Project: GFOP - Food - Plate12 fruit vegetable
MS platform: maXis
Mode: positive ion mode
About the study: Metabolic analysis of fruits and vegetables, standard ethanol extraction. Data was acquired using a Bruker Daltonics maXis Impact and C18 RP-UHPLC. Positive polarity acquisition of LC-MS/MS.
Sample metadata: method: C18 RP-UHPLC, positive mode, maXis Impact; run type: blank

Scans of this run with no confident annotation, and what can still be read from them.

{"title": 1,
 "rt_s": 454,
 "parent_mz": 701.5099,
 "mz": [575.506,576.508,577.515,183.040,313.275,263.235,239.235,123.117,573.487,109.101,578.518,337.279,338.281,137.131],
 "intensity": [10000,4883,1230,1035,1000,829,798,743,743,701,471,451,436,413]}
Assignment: Tentatively 1-palmitoyl-2-linoleoyl-glycero-3-phosphoethanol, CCCCCC=CCC=CCCCCCCCC(=O)OC(COC(=O)CCCCCCCCCCCCCCC)COP(=O)(O)OCC or a related isomer (C39H73O8P, [M+H]+). Likely class: Glycerophospholipids.
Fragment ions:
- 573.487: C37H65O4+
- 313.275: C19H37O3+
- 137.131: C10H17+
- 123.117: C9H15+
- 109.101: C8H13+
Possible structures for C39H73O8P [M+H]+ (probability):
- 0.55 1-palmitoyl-2-linoleoyl-glycero-3-phosphoethanol, CCCCCC=CCC=CCCCCCCCC(=O)OC(COC(=O)CCCCCCCCCCCCCCC)COP(=O)(O)OCC
- 0.13 CCCCCC=CCC=CCCCCCCCC(=O)OCC(COP(=O)(O)OCC)OC(=O)CCCCCCCCCCCCCCC
- 0.03 CCCCCC=CCC=CCCCCCCCC(=O)OC(COC(=O)C(C)CCCCCCCCCCCCC)COP(=O)(O)OCC
- 0.29 something else

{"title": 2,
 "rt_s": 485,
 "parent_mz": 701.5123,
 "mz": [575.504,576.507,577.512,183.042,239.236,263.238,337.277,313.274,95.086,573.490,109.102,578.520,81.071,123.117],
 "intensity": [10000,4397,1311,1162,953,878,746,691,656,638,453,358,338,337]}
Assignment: Tentatively 1-palmitoyl-2-linoleoyl-glycero-3-phosphoethanol, CCCCCC=CCC=CCCCCCCCC(=O)OC(COC(=O)CCCCCCCCCCCCCCC)COP(=O)(O)OCC or a related isomer (C39H73O8P, [M+H]+). Likely class: Glycerophospholipids.
Fragment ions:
- 573.490: C37H65O4+
- 313.274: C19H37O3+
- 239.236: C16H31O+
- 183.042: C5H12O5P+
- 109.102: C8H13+
- 95.086: C7H11+
Possible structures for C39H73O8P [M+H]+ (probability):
- 0.56 1-palmitoyl-2-linoleoyl-glycero-3-phosphoethanol, CCCCCC=CCC=CCCCCCCCC(=O)OC(COC(=O)CCCCCCCCCCCCCCC)COP(=O)(O)OCC
- 0.13 CCCCCC=CCC=CCCCCCCCC(=O)OCC(COP(=O)(O)OCC)OC(=O)CCCCCCCCCCCCCCC
- 0.03 CCCCCC=CCC=CCCCCCCCC(=O)OC(COC(=O)C(C)CCCCCCCCCCCCC)COP(=O)(O)OCC
- 0.28 something else

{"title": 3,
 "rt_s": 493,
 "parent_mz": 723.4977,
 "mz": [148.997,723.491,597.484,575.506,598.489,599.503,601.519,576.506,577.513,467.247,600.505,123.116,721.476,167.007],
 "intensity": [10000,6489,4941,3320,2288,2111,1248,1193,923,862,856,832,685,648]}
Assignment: Tentatively CCCCCC=CCC=CCCCCCCCC(=O)OCC(COP(=O)(O)OCC)OC(=O)CCCCCCCCCCCCCCC or a related isomer (C39H73O8P, [M+Na]+). Likely class: Glycerophospholipids.
Fragment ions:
- 723.491: C39H73NaO8P+ precursor
- 601.519: C37H70NaO4+
- 599.503: C37H68NaO4+
- 167.007: C2H9NaO5P+
- 148.997: C2H7NaO4P+
- 123.116: C9H15+
Possible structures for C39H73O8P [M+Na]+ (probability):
- 0.30 1-palmitoyl-2-linoleoyl-glycero-3-phosphoethanol, CCCCCC=CCC=CCCCCCCCC(=O)OC(COC(=O)CCCCCCCCCCCCCCC)COP(=O)(O)OCC
- 0.20 CCCCCC=CCC=CCCCCCCCC(=O)OCC(COP(=O)(O)OCC)OC(=O)CCCCCCCCCCCCCCC
- 0.04 CCCCCC=CCC=CCCCCCCCC(=O)OC(COC(=O)C(C)CCCCCCCCCCCCC)COP(=O)(O)OCC
- 0.46 something else

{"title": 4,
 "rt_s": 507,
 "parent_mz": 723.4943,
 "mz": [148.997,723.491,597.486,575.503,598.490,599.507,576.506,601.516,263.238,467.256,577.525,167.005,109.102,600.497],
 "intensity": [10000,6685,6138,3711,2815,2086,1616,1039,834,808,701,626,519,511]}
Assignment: Tentatively CCCCCC=CCC=CCCCCCCCC(=O)OCC(COP(=O)(O)OCC)OC(=O)CCCCCCCCCCCCCCC or a related isomer (C39H73O8P, [M+Na]+). Likely class: Glycerophospholipids.
Fragment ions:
- 723.491: C39H73NaO8P+ precursor
- 601.516: C37H70NaO4+
- 467.256: C23H41NaO6P+
- 148.997: C2H7NaO4P+
- 109.102: C8H13+
Possible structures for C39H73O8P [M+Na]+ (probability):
- 0.30 1-palmitoyl-2-linoleoyl-glycero-3-phosphoethanol, CCCCCC=CCC=CCCCCCCCC(=O)OC(COC(=O)CCCCCCCCCCCCCCC)COP(=O)(O)OCC
- 0.20 CCCCCC=CCC=CCCCCCCCC(=O)OCC(COP(=O)(O)OCC)OC(=O)CCCCCCCCCCCCCCC
- 0.04 CCCCCC=CCC=CCCCCCCCC(=O)OC(COC(=O)C(C)CCCCCCCCCCCCC)COP(=O)(O)OCC
- 0.46 something else

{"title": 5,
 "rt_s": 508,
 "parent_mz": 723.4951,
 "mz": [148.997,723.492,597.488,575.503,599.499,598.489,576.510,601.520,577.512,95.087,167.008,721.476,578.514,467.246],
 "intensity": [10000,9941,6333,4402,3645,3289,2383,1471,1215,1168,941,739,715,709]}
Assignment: Tentatively CCCCCC=CCC=CCCCCCCCC(=O)OCC(COP(=O)(O)OCC)OC(=O)CCCCCCCCCCCCCCC or a related isomer (C39H73O8P, [M+Na]+). Likely class: Glycerophospholipids.
Fragment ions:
- 723.492: C39H73NaO8P+ precursor
- 601.520: C37H70NaO4+
- 599.499: C37H68NaO4+
- 167.008: C2H9NaO5P+
- 148.997: C2H7NaO4P+
- 95.087: C7H11+
Possible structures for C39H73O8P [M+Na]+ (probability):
- 0.30 1-palmitoyl-2-linoleoyl-glycero-3-phosphoethanol, CCCCCC=CCC=CCCCCCCCC(=O)OC(COC(=O)CCCCCCCCCCCCCCC)COP(=O)(O)OCC
- 0.20 CCCCCC=CCC=CCCCCCCCC(=O)OCC(COP(=O)(O)OCC)OC(=O)CCCCCCCCCCCCCCC
- 0.04 CCCCCC=CCC=CCCCCCCCC(=O)OC(COC(=O)C(C)CCCCCCCCCCCCC)COP(=O)(O)OCC
- 0.46 something else

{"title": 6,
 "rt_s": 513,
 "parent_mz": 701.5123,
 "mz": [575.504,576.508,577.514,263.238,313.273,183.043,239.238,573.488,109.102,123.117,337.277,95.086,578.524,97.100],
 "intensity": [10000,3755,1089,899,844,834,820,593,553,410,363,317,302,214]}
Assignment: Tentatively 1-palmitoyl-2-linoleoyl-glycero-3-phosphoethanol, CCCCCC=CCC=CCCCCCCCC(=O)OC(COC(=O)CCCCCCCCCCCCCCC)COP(=O)(O)OCC or a related isomer (C39H73O8P, [M+H]+). Likely class: Glycerophospholipids.
Fragment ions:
- 573.488: C37H65O4+
- 313.273: C19H37O3+
- 239.238: C16H31O+
- 183.043: C5H12O5P+
- 123.117: C9H15+
- 109.102: C8H13+
Possible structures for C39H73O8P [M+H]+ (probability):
- 0.56 1-palmitoyl-2-linoleoyl-glycero-3-phosphoethanol, CCCCCC=CCC=CCCCCCCCC(=O)OC(COC(=O)CCCCCCCCCCCCCCC)COP(=O)(O)OCC
- 0.13 CCCCCC=CCC=CCCCCCCCC(=O)OCC(COP(=O)(O)OCC)OC(=O)CCCCCCCCCCCCCCC
- 0.03 CCCCCC=CCC=CCCCCCCCC(=O)OC(COC(=O)C(C)CCCCCCCCCCCCC)COP(=O)(O)OCC
- 0.28 something else

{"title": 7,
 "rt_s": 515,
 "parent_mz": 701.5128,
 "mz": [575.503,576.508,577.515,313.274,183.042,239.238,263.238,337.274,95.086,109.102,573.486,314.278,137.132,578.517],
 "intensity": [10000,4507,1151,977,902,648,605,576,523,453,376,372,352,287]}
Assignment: Tentatively 1-palmitoyl-2-linoleoyl-glycero-3-phosphoethanol, CCCCCC=CCC=CCCCCCCCC(=O)OC(COC(=O)CCCCCCCCCCCCCCC)COP(=O)(O)OCC or a related isomer (C39H73O8P, [M+H]+). Likely class: Glycerophospholipids.
Fragment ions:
- 337.274: C21H37O3+
- 313.274: C19H37O3+
- 239.238: C16H31O+
- 183.042: C5H12O5P+
- 109.102: C8H13+
- 95.086: C7H11+
Possible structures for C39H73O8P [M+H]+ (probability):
- 0.56 1-palmitoyl-2-linoleoyl-glycero-3-phosphoethanol, CCCCCC=CCC=CCCCCCCCC(=O)OC(COC(=O)CCCCCCCCCCCCCCC)COP(=O)(O)OCC
- 0.13 CCCCCC=CCC=CCCCCCCCC(=O)OCC(COP(=O)(O)OCC)OC(=O)CCCCCCCCCCCCCCC
- 0.03 CCCCCC=CCC=CCCCCCCCC(=O)OC(COC(=O)C(C)CCCCCCCCCCCCC)COP(=O)(O)OCC
- 0.28 something else

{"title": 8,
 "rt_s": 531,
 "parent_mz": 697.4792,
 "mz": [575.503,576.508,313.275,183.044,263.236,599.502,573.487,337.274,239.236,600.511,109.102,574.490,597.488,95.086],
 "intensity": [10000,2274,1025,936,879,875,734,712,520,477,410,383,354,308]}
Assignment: Tentative formulas, best first: C39H70O8P+ (score 0.28, explains 100%).

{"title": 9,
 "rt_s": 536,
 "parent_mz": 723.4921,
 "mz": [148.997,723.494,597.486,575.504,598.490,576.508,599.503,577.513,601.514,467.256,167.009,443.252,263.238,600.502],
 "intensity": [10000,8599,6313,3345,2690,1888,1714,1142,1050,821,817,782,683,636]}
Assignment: Tentatively CCCCCC=CCC=CCCCCCCCC(=O)OCC(COP(=O)(O)OCC)OC(=O)CCCCCCCCCCCCCCC or a related isomer (C39H73O8P, [M+Na]+). Likely class: Glycerophospholipids.
Fragment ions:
- 601.514: C37H70NaO4+
- 599.503: C37H68NaO4+
- 467.256: C23H41NaO6P+
- 443.252: C21H41NaO6P+
- 148.997: C2H7NaO4P+
Possible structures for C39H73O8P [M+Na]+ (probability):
- 0.30 1-palmitoyl-2-linoleoyl-glycero-3-phosphoethanol, CCCCCC=CCC=CCCCCCCCC(=O)OC(COC(=O)CCCCCCCCCCCCCCC)COP(=O)(O)OCC
- 0.20 CCCCCC=CCC=CCCCCCCCC(=O)OCC(COP(=O)(O)OCC)OC(=O)CCCCCCCCCCCCCCC
- 0.04 CCCCCC=CCC=CCCCCCCCC(=O)OC(COC(=O)C(C)CCCCCCCCCCCCC)COP(=O)(O)OCC
- 0.46 something else

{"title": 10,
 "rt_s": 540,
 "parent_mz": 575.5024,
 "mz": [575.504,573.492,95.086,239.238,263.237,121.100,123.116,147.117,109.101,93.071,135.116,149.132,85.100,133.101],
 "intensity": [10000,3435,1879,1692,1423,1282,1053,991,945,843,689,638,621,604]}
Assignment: Tentative composition C37H67O4+.
Fragment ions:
- 239.238: C16H31O+
- 149.132: C11H17+
- 147.117: C11H15+
- 135.116: C10H15+
- 133.101: C10H13+
- 123.116: C9H15+
- 109.101: C8H13+
- 95.086: C7H11+
- 93.071: C7H9+
- 85.100: C6H13+

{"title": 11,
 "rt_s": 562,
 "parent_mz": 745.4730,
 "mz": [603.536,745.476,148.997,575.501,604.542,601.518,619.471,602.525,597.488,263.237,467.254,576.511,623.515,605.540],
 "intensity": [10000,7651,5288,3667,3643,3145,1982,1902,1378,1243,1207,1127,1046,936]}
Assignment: No confident match or formula.

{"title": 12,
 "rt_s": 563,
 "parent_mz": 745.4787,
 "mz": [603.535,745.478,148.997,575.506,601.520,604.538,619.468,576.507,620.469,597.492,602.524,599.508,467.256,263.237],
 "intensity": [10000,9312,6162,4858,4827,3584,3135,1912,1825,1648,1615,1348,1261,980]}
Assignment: Ion C41H71NaO8P+, likely [M+Na]+ of C41H71O8P; structure open. Likely class: Glycerophospholipids. A better scan would help confirm this.
Fragment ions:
- 745.478: C41H71NaO8P+ precursor
- 603.535: C39H71O4+
- 597.492: C39H65O4+
- 148.997: C2H7NaO4P+
Possible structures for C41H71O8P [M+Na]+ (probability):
- 0.30 CCC=CCC=CCC=CCCCCCCCC(=O)OC(COC(=O)CCCCCCCC=CCC=CCCCCC)COP(=O)(O)OCC
- 0.70 something else

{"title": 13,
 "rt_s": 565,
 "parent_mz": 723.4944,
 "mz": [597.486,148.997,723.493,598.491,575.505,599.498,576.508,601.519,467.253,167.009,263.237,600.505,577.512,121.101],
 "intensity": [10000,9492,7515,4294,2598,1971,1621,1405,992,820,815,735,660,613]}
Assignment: Tentatively CCCCCC=CCC=CCCCCCCCC(=O)OCC(COP(=O)(O)OCC)OC(=O)CCCCCCCCCCCCCCC or a related isomer (C39H73O8P, [M+Na]+). Likely class: Glycerophospholipids.
Fragment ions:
- 723.493: C39H73NaO8P+ precursor
- 601.519: C37H70NaO4+
- 599.498: C37H68NaO4+
- 467.253: C23H41NaO6P+
- 167.009: C2H9NaO5P+
- 148.997: C2H7NaO4P+
- 121.101: C9H13+
Possible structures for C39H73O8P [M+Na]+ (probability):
- 0.30 1-palmitoyl-2-linoleoyl-glycero-3-phosphoethanol, CCCCCC=CCC=CCCCCCCCC(=O)OC(COC(=O)CCCCCCCCCCCCCCC)COP(=O)(O)OCC
- 0.20 CCCCCC=CCC=CCCCCCCCC(=O)OCC(COP(=O)(O)OCC)OC(=O)CCCCCCCCCCCCCCC
- 0.04 CCCCCC=CCC=CCCCCCCCC(=O)OC(COC(=O)C(C)CCCCCCCCCCCCC)COP(=O)(O)OCC
- 0.46 something else

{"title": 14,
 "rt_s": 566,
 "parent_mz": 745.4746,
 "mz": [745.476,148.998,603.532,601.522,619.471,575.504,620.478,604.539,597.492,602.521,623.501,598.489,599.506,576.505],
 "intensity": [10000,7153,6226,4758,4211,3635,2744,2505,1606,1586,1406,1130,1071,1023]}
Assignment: Ion C41H71NaO8P+, likely [M+Na]+ of C41H71O8P; structure open. Likely class: Glycerophospholipids. A better scan would help confirm this.
Fragment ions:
- 745.476: C41H71NaO8P+ precursor
- 623.501: C39H68NaO4+
- 603.532: C39H71O4+
- 601.522: C39H69O4+
- 599.506: C39H67O4+
- 148.998: C2H7NaO4P+
Possible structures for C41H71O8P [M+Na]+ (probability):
- 0.30 CCC=CCC=CCC=CCCCCCCCC(=O)OC(COC(=O)CCCCCCCC=CCC=CCCCCC)COP(=O)(O)OCC
- 0.70 something else

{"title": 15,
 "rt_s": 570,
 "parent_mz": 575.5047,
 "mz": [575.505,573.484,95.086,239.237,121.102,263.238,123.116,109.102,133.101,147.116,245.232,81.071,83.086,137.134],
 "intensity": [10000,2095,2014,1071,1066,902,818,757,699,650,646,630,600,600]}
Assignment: Tentative composition C37H67O4+.
Fragment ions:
- 239.237: C16H31O+
- 133.101: C10H13+
- 123.116: C9H15+
- 109.102: C8H13+
- 95.086: C7H11+
- 83.086: C6H11+
- 81.071: C6H9+

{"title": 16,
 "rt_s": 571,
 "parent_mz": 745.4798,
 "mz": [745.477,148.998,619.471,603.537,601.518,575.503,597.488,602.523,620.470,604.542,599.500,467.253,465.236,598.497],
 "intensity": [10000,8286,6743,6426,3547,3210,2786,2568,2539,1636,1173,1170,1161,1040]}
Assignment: Ion C41H71NaO8P+, likely [M+Na]+ of C41H71O8P; structure open. Likely class: Glycerophospholipids. A better scan would help confirm this.
Fragment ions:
- 745.477: C41H71NaO8P+ precursor
- 603.537: C39H71O4+
- 598.497: C39H66O4+•
- 467.253: C23H41NaO6P+
- 465.236: C23H39NaO6P+
- 148.998: C2H7NaO4P+
Possible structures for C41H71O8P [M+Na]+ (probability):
- 0.30 CCC=CCC=CCC=CCCCCCCCC(=O)OC(COC(=O)CCCCCCCC=CCC=CCCCCC)COP(=O)(O)OCC
- 0.70 something else

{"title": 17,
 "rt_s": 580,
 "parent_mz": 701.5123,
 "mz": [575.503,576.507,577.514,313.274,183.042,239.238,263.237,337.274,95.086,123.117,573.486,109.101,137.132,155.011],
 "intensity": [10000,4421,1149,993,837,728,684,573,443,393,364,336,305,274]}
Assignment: Tentatively 1-palmitoyl-2-linoleoyl-glycero-3-phosphoethanol, CCCCCC=CCC=CCCCCCCCC(=O)OC(COC(=O)CCCCCCCCCCCCCCC)COP(=O)(O)OCC or a related isomer (C39H73O8P, [M+H]+). Likely class: Glycerophospholipids.
Fragment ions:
- 337.274: C21H37O3+
- 313.274: C19H37O3+
- 239.238: C16H31O+
- 183.042: C5H12O5P+
- 95.086: C7H11+
Possible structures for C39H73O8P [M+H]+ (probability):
- 0.56 1-palmitoyl-2-linoleoyl-glycero-3-phosphoethanol, CCCCCC=CCC=CCCCCCCCC(=O)OC(COC(=O)CCCCCCCCCCCCCCC)COP(=O)(O)OCC
- 0.13 CCCCCC=CCC=CCCCCCCCC(=O)OCC(COP(=O)(O)OCC)OC(=O)CCCCCCCCCCCCCCC
- 0.03 CCCCCC=CCC=CCCCCCCCC(=O)OC(COC(=O)C(C)CCCCCCCCCCCCC)COP(=O)(O)OCC
- 0.28 something else

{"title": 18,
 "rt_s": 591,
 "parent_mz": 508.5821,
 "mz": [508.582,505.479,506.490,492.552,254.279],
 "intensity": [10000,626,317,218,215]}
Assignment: Tentative composition C35H74N+. A better scan would help confirm this.

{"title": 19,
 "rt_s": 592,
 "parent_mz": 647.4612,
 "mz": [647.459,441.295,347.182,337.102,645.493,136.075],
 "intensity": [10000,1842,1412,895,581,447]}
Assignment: Tentative composition C42H64O3P+. A better scan would help confirm this.

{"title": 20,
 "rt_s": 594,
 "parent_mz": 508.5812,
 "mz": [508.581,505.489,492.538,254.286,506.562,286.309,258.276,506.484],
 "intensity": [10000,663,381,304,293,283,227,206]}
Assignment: Tentative composition C35H74N+. A better scan would help confirm this.

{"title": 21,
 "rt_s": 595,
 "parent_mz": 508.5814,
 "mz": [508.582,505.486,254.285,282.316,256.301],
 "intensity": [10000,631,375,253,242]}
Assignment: Tentative composition C35H74N+. Likely class: Organonitrogen compounds.
Fragment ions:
- 508.582: C35H74N+ precursor
- 282.316: C19H40N+
- 256.301: C17H38N+
- 254.285: C17H36N+
Possible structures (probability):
- 0.07 N-hexadecyl-N-methyloctadecan-1-amine, CCCCCCCCCCCCCCCCCCN(C)CCCCCCCCCCCCCCCC as [M+H]+
- 0.04 dodecyl-ethyl-octadecyl-propylazanium, CCCCCCCCCCCCCCCCCC[N+](CC)(CCC)CCCCCCCCCCCC as [M]+
- 0.03 dimethyl-octadecyl-pentadecylazanium, CCCCCCCCCCCCCCCCCC[N+](C)(C)CCCCCCCCCCCCCCC as [M]+
- 0.03 trioctyl(undecyl)azanium, CCCCCCCCCCC[N+](CCCCCCCC)(CCCCCCCC)CCCCCCCC as [M]+
- 0.83 something else

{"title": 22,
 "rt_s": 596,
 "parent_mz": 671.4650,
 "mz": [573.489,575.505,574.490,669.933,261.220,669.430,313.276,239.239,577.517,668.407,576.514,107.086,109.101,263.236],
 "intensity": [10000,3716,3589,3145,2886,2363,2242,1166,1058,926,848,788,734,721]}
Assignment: Ion C37H68O8P+, likely [M+H]+ of C37H67O8P; structure open. Likely class: Glycerophospholipids.
Fragment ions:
- 573.489: C37H65O4+ loss of H3PO4
- 313.276: C19H37O3+
- 109.101: C8H13+
- 107.086: C8H11+

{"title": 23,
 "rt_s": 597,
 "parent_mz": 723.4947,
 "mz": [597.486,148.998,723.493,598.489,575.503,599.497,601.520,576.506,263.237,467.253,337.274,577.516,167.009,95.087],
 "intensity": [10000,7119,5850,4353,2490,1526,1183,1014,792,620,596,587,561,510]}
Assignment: Tentatively CCCCCC=CCC=CCCCCCCCC(=O)OCC(COP(=O)(O)OCC)OC(=O)CCCCCCCCCCCCCCC or a related isomer (C39H73O8P, [M+Na]+). Likely class: Glycerophospholipids.
Fragment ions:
- 723.493: C39H73NaO8P+ precursor
- 601.520: C37H70NaO4+
- 467.253: C23H41NaO6P+
- 337.274: C21H37O3+
- 167.009: C2H9NaO5P+
- 148.998: C2H7NaO4P+
Possible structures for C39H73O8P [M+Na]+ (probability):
- 0.30 1-palmitoyl-2-linoleoyl-glycero-3-phosphoethanol, CCCCCC=CCC=CCCCCCCCC(=O)OC(COC(=O)CCCCCCCCCCCCCCC)COP(=O)(O)OCC
- 0.20 CCCCCC=CCC=CCCCCCCCC(=O)OCC(COP(=O)(O)OCC)OC(=O)CCCCCCCCCCCCCCC
- 0.04 CCCCCC=CCC=CCCCCCCCC(=O)OC(COC(=O)C(C)CCCCCCCCCCCCC)COP(=O)(O)OCC
- 0.46 something else

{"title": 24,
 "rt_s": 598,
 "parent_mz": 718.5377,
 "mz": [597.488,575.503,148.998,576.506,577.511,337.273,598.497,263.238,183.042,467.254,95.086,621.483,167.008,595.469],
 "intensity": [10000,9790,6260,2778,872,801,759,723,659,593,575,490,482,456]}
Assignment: Tentatively 1-palmitoyl-2-linoleoyl-glycero-3-phosphoethanol, CCCCCC=CCC=CCCCCCCCC(=O)OC(COC(=O)CCCCCCCCCCCCCCC)COP(=O)(O)OCC or a related isomer (C39H73O8P, [M+NH4]+). Likely class: Glycerophospholipids.
Fragment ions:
- 621.483: C34H70O7P+ loss of C5H7NO
- 598.497: C35H69NO4P+
- 597.488: C32H70O7P+
- 595.469: C32H68O7P+
- 337.273: C21H37O3+
- 183.042: C5H12O5P+
- 95.086: C7H11+
Possible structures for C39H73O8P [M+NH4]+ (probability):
- 0.60 1-palmitoyl-2-linoleoyl-glycero-3-phosphoethanol, CCCCCC=CCC=CCCCCCCCC(=O)OC(COC(=O)CCCCCCCCCCCCCCC)COP(=O)(O)OCC
- 0.08 CCCCCC=CCC=CCCCCCCCC(=O)OCC(COP(=O)(O)OCC)OC(=O)CCCCCCCCCCCCCCC
- 0.32 something else

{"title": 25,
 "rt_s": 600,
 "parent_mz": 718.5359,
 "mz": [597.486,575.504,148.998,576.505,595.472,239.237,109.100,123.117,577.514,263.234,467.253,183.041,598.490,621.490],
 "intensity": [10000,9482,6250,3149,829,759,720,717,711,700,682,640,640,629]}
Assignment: Tentatively 1-palmitoyl-2-linoleoyl-glycero-3-phosphoethanol, CCCCCC=CCC=CCCCCCCCC(=O)OC(COC(=O)CCCCCCCCCCCCCCC)COP(=O)(O)OCC or a related isomer (C39H73O8P, [M+NH4]+). Likely class: Glycerophospholipids.
Fragment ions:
- 597.486: C32H70O7P+
- 595.472: C32H68O7P+
- 239.237: C16H31O+
- 183.041: C5H12O5P+
- 123.117: C9H15+
Possible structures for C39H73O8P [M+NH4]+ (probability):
- 0.60 1-palmitoyl-2-linoleoyl-glycero-3-phosphoethanol, CCCCCC=CCC=CCCCCCCCC(=O)OC(COC(=O)CCCCCCCCCCCCCCC)COP(=O)(O)OCC
- 0.08 CCCCCC=CCC=CCCCCCCCC(=O)OCC(COP(=O)(O)OCC)OC(=O)CCCCCCCCCCCCCCC
- 0.32 something else

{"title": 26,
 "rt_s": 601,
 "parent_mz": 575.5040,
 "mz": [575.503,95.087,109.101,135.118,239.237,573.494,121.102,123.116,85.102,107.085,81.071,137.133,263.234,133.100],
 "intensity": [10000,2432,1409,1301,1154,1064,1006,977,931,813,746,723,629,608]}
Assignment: Ion formula C37H67O4+; adduct and structure open. Likely class: Glycerolipids.
Fragment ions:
- 239.237: C16H31O+
- 137.133: C10H17+
- 135.118: C10H15+
- 123.116: C9H15+
- 121.102: C9H13+
- 109.101: C8H13+
- 107.085: C8H11+
- 85.102: C6H13+
- 81.071: C6H9+

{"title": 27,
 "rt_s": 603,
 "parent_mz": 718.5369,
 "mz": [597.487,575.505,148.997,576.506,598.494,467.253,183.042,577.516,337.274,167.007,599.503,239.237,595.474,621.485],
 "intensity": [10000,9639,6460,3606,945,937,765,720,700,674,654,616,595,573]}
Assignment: Tentatively 1-palmitoyl-2-linoleoyl-glycero-3-phosphoethanol, CCCCCC=CCC=CCCCCCCCC(=O)OC(COC(=O)CCCCCCCCCCCCCCC)COP(=O)(O)OCC or a related isomer (C39H73O8P, [M+NH4]+). Likely class: Glycerophospholipids.
Fragment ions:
- 621.485: C34H70O7P+ loss of C5H7NO
- 598.494: C35H69NO4P+
- 597.487: C32H70O7P+
- 577.516: C37H69O4+
- 337.274: C21H37O3+
- 239.237: C16H31O+
- 183.042: C5H12O5P+
Possible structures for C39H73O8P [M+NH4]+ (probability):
- 0.60 1-palmitoyl-2-linoleoyl-glycero-3-phosphoethanol, CCCCCC=CCC=CCCCCCCCC(=O)OC(COC(=O)CCCCCCCCCCCCCCC)COP(=O)(O)OCC
- 0.08 CCCCCC=CCC=CCCCCCCCC(=O)OCC(COP(=O)(O)OCC)OC(=O)CCCCCCCCCCCCCCC
- 0.32 something else

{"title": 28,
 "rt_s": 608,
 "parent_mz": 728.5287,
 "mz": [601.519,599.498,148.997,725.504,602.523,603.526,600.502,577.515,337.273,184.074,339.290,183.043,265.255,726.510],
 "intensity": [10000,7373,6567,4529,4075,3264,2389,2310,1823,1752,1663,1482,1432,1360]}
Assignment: Unknown.

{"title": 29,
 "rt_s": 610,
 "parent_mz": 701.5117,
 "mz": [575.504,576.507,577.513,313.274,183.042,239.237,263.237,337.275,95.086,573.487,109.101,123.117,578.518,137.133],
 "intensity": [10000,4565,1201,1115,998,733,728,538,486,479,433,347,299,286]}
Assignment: Tentatively 1-palmitoyl-2-linoleoyl-glycero-3-phosphoethanol, CCCCCC=CCC=CCCCCCCCC(=O)OC(COC(=O)CCCCCCCCCCCCCCC)COP(=O)(O)OCC or a related isomer (C39H73O8P, [M+H]+). Likely class: Glycerophospholipids.
Fragment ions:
- 573.487: C37H65O4+
- 337.275: C21H37O3+
- 313.274: C19H37O3+
- 239.237: C16H31O+
- 183.042: C5H12O5P+
- 109.101: C8H13+
- 95.086: C7H11+
Possible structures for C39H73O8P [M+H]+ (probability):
- 0.56 1-palmitoyl-2-linoleoyl-glycero-3-phosphoethanol, CCCCCC=CCC=CCCCCCCCC(=O)OC(COC(=O)CCCCCCCCCCCCCCC)COP(=O)(O)OCC
- 0.13 CCCCCC=CCC=CCCCCCCCC(=O)OCC(COP(=O)(O)OCC)OC(=O)CCCCCCCCCCCCCCC
- 0.03 CCCCCC=CCC=CCCCCCCCC(=O)OC(COC(=O)C(C)CCCCCCCCCCCCC)COP(=O)(O)OCC
- 0.28 something else
